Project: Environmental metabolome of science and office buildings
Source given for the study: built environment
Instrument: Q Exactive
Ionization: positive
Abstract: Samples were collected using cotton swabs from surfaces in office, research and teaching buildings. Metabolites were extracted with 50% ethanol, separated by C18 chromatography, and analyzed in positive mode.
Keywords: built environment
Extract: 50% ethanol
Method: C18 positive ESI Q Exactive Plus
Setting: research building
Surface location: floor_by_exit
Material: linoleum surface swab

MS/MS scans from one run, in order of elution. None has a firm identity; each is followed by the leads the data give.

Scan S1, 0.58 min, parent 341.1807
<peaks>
1. peak 69.0335 277 (C4H5O+)
2. peak 73.0284 474 (C3H5O2+)
3. peak 81.0334 304 (C5H5O+)
4. peak 83.0490 217 (C5H7O+)
5. peak 87.0439 628 (C4H7O2+)
6. peak 89.0596 495 (C4H9O2+)
7. peak 95.0490 131 (C6H7O+)
8. peak 99.0440 455 (C5H7O2+)
9. peak 102.1276 181
10. peak 111.0439 679 (C6H7O2+)
11. peak 113.0595 290 (C6H9O2+)
12. peak 129.0544 238 (C6H9O3+)
13. peak 131.0705 156 (C6H11O3+)
14. peak 133.0858 150 (C6H13O3+)
15. peak 146.0810 202
16. peak 155.0699 573 (C8H11O3+ loss of C6H18O6)
17. peak 199.0965 131
18. peak 261.1306 999
</peaks>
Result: C14H29O9+; most likely C14H28O9 as [M+H]+. No structure assigned. Estimated probability 0.91.

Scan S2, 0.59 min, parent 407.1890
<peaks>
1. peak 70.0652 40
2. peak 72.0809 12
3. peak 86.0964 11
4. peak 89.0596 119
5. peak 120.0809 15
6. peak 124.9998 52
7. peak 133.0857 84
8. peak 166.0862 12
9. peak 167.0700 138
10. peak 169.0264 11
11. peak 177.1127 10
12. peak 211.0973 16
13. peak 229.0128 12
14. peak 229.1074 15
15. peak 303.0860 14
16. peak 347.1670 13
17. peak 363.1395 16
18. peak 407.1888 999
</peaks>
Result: Fragments with one fitting formula: 133.0857 C6H13O3+, 120.0809 C8H10N+, 89.0596 C4H9O2+, 86.0964 C5H12N+, 72.0809 C4H10N+, 70.0652 C4H8N+. Often a marker: 133.0857 (polyethylene glycol unit), 89.0596 (polyethylene glycol unit), 70.0652 (proline immonium); isomers are possible. Formula: undetermined. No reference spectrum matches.

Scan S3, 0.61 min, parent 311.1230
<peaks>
1. peak 73.0284 122 (C3H5O2+)
2. peak 74.0964 188 (C4H12N+)
3. peak 84.0444 249 (C4H6NO+)
4. peak 89.0596 246 (C4H9O2+)
5. peak 103.0390 310 (C4H7O3+)
6. peak 109.0645 120 (C7H9O+)
7. peak 121.0394 171 (C6H5N2O+ loss of C8H14O5)
8. peak 130.0498 155 (C5H8NO3+ loss of C9H11NO3)
9. peak 136.0757 733 (C8H10NO+ tyrosine immonium)
10. peak 139.0500 288 (C6H7N2O2+ loss of C8H12O4)
11. peak 165.0544 857 (C9H9O3+ loss of C5H10N2O3)
12. peak 180.0879 523
13. peak 182.0810 999 (C9H12NO3+ loss of C5H7NO3)
14. peak 264.1701 145
15. peak 271.0163 123
16. peak 293.1128 315 (C14H17N2O5+ loss of H2O)
17. peak 294.0972 126 (C14H16NO6+ loss of NH3)
18. peak 311.1228 704 (C14H19N2O6+ precursor)
</peaks>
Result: [M+H]+ of C14H18N2O6, probably Glutamyltyrosine, NC(CCC(=O)NC(Cc1ccc(O)cc1)C(=O)O)C(=O)O. Likely class: Carboxylic acids and derivatives. Estimated probability 0.83.
Candidates for C14H18N2O6 [M+H]+, with the chance of each: Glutamyltyrosine, NC(CCC(=O)NC(Cc1ccc(O)cc1)C(=O)O)C(=O)O, p=0.83; something else, p=0.17

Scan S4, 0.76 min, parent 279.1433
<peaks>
1. peak 69.0336 415 (C4H5O+)
2. peak 83.0491 103 (C5H7O+ loss of C7H16O6)
3. peak 85.0396 117
4. peak 86.0599 470
5. peak 87.0440 999 (C4H7O2+ loss of C8H16O5)
6. peak 89.0596 411 (C4H9O2+ loss of C8H14O5)
7. peak 99.0440 207 (C5H7O2+ loss of C7H16O5)
8. peak 103.0389 166 (C4H7O3+ loss of C8H16O4)
9. peak 111.0440 250 (C6H7O2+ loss of C6H16O5)
10. peak 115.0753 525 (C6H11O2+ loss of C6H12O5)
11. peak 129.0545 128 (C6H9O3+ loss of C6H14O4)
12. peak 131.0703 167 (C6H11O3+ loss of C6H12O4)
13. peak 149.0232 477 (C8H5O3+ loss of C4H18O4)
14. peak 155.0700 144
15. peak 164.9922 469
16. peak 173.0808 128 (C8H13O4+ loss of C4H10O3)
17. peak 236.1492 446
18. peak 279.1426 343 (C12H23O7+ precursor)
</peaks>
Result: Tentative composition C12H23O7+. Estimated probability 0.77.

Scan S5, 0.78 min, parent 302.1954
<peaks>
1. peak 62.0602 77 (C2H8NO+)
2. peak 81.0697 54 (C6H9+)
3. peak 84.0806 31
4. peak 86.0963 34
5. peak 89.0596 59 (C4H9O2+)
6. peak 90.0629 27
7. peak 102.0913 999 (C5H12NO+)
8. peak 103.0945 31
9. peak 115.0752 63 (C6H11O2+ loss of C9H17NO3)
10. peak 123.0440 34
11. peak 123.1167 272 (C9H15+ loss of C6H13NO5)
12. peak 128.1067 35
13. peak 133.0858 30
14. peak 137.0596 124 (C8H9O2+ loss of C7H19NO3)
15. peak 143.1062 28
16. peak 151.0388 81 (C8H7O3+ loss of C7H21NO2)
17. peak 284.1788 29
18. peak 302.1957 873 (C15H28NO5+ precursor)
</peaks>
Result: [M+H]+ of C15H27NO5; best candidate, uncertain: CC1(C)CC(OC(=O)CCC(=O)O)CC(C)(C)N1CCO. Estimated probability 0.62.
Candidates for C15H27NO5 [M+H]+, with the chance of each: CC1(C)CC(OC(=O)CCC(=O)O)CC(C)(C)N1CCO, p=0.62; CC1(C)CC(O)CC(C)(C)N1CCOC(=O)CCC(=O)O, p=0.05; CCON1C(C)(C)CC(OC(=O)CCC(=O)O)CC1(C)C, p=0.04; CC(O)N1C(C)(C)CC(OC(=O)CCC(=O)O)CC1(C)C, p=0.03; something else, p=0.26

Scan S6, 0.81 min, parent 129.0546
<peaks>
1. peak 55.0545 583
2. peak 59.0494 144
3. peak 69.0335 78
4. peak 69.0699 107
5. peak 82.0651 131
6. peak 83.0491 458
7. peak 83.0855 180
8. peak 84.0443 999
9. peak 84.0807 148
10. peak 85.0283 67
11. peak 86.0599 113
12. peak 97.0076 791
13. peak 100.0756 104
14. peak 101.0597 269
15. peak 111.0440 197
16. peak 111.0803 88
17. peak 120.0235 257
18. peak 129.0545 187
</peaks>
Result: Precursor loses H2O to 111.0440, CO to 101.0597, CH2O2 to 83.0491, C2H2O3 to 55.0545. Fragments with one fitting formula: 111.0440 C6H7O2+, 101.0597 C5H9O2+, 85.0283 C4H5O2+, 84.0443 C4H6NO+, 83.0491 C5H7O+, 69.0699 C5H9+, 69.0335 C4H5O+, 59.0494 C3H7O+, 55.0545 C4H7+. Often a marker: 84.0443 (glutamate or glutamine fragment); isomers are possible. Formula: undetermined. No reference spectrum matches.

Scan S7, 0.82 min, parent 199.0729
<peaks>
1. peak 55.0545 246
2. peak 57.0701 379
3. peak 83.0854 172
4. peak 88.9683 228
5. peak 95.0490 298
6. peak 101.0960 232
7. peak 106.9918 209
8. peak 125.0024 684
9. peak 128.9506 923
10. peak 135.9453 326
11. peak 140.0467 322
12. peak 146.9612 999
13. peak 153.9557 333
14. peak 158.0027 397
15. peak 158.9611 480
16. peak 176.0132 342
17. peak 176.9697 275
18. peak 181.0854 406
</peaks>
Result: Tentative composition C6H16O5P+. May be an in-source fragment. Much of the strong signal is not assigned to this ion.

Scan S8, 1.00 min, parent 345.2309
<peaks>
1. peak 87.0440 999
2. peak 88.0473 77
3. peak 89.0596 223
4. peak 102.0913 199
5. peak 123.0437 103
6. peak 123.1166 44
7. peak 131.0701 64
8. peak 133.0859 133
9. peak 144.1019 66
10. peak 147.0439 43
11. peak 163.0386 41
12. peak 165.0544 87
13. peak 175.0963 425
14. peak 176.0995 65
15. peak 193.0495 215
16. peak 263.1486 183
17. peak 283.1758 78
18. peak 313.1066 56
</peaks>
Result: [M+NH4]+ of C14H30O8; best candidate, uncertain: heptaethylene glycol, OCCOCCOCCOCCOCCOCCOCCO. The selected precursor is its M+1 isotope peak. Estimated probability 0.64.
